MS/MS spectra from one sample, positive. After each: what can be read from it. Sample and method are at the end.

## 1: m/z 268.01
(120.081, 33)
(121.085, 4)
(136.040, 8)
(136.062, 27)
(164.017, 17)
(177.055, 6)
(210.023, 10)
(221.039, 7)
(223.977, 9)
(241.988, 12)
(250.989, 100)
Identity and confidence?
Likely inorganic or metal-containing ion. This scan alone may not settle the call. (p = 0.78). RT 350 s.

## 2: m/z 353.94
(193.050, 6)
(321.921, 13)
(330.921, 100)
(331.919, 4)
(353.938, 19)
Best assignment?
Likely inorganic or metal-containing ion. (p = 0.80). RT 351 s.

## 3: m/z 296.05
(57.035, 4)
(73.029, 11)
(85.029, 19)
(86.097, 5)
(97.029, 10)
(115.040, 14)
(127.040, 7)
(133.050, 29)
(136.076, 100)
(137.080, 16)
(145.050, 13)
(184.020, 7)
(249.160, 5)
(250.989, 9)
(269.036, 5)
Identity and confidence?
Fragments with one fitting formula: 115.040 C5H7O3+, 85.029 C4H5O2+, 73.029 C3H5O2+. RT 351 s.

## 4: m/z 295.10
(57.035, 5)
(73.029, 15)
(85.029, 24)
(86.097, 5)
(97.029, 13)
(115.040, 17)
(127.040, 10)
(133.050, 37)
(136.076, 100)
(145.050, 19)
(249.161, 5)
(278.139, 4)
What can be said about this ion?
Fragments with one fitting formula: 127.040 C6H7O3+, 115.040 C5H7O3+, 97.029 C5H5O2+, 85.029 C4H5O2+, 73.029 C3H5O2+. RT 352 s.

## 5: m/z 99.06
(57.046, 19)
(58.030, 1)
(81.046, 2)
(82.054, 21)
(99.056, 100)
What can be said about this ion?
Not annotated. RT 353 s.

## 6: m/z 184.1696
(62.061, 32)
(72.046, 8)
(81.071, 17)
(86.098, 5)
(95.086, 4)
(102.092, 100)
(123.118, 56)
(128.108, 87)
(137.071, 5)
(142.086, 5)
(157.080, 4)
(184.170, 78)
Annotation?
Fragments with one fitting formula: 128.108 C7H14NO+, 123.118 C9H15+, 102.092 C5H12NO+, 81.071 C6H9+, 72.046 C3H6NO+. RT 354 s.

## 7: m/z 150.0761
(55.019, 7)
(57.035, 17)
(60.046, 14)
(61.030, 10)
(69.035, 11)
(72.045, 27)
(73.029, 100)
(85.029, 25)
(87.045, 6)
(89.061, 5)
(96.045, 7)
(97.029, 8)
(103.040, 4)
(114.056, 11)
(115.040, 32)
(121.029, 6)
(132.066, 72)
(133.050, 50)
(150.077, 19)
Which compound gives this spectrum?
Fragments with one fitting formula: 132.066 C5H10NO3+, 87.045 C4H7O2+, 73.029 C3H5O2+, 72.045 C3H6NO+. RT 355 s.

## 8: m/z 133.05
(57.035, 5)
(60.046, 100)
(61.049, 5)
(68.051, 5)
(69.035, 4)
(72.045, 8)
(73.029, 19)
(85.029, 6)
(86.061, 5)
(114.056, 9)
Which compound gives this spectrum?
Fragments with one fitting formula: 85.029 C4H5O2+, 73.029 C3H5O2+, 72.045 C3H6NO+. RT 357 s.

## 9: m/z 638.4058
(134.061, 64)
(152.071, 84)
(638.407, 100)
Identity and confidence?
No annotation. RT 358 s.

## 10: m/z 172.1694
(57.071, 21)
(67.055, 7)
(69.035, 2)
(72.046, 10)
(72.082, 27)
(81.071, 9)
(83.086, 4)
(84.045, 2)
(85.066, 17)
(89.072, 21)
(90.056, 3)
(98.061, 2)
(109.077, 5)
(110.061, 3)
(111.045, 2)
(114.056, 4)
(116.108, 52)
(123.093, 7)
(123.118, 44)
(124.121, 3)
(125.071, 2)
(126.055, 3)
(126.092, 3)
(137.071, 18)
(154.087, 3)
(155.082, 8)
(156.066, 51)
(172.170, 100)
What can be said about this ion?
Fragments with one fitting formula: 116.108 C6H14NO+, 85.066 C5H9O+, 83.086 C6H11+, 72.082 C4H10N+, 72.046 C3H6NO+. RT 358 s.

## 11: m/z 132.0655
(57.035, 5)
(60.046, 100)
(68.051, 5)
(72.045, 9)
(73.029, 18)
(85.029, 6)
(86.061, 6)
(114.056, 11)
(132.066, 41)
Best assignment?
Fragments with one fitting formula: 114.056 C5H8NO2+, 86.061 C4H8NO+, 85.029 C4H5O2+, 73.029 C3H5O2+, 72.045 C3H6NO+, 68.051 C4H6N+. RT 359 s.

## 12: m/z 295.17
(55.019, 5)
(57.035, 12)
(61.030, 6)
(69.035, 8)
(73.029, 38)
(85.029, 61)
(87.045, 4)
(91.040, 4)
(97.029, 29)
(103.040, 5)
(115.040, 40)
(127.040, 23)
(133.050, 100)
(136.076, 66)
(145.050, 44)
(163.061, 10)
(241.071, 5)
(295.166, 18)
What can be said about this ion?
Fragments with one fitting formula: 103.040 C4H7O3+, 97.029 C5H5O2+, 85.029 C4H5O2+, 73.029 C3H5O2+, 69.035 C4H5O+, 61.030 C2H5O2+. RT 364 s.

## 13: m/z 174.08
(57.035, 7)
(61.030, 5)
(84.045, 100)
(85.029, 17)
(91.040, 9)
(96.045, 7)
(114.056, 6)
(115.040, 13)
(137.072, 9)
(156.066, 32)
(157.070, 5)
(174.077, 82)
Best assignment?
No confident match or formula. RT 365 s.

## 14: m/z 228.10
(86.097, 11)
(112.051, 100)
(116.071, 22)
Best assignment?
Fragments with one fitting formula: 116.071 C5H10NO2+, 86.097 C5H12N+. RT 366 s.

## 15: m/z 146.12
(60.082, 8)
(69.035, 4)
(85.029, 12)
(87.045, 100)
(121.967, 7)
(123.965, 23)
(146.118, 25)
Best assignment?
Fragments with one fitting formula: 87.045 C4H7O2+. RT 367 s.

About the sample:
Source: Avena barbata
Mass spectrometer: Q Exactive
Preparation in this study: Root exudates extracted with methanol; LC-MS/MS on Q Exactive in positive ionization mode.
Setting: hydroponic culture
Material: root exudate
Extract: methanol
Time: 6 weeks
Method: positive mode, MS/MS, Q Exactive
Study: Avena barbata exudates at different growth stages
Tags: Plant exudates, LCMS, Avena
Accession: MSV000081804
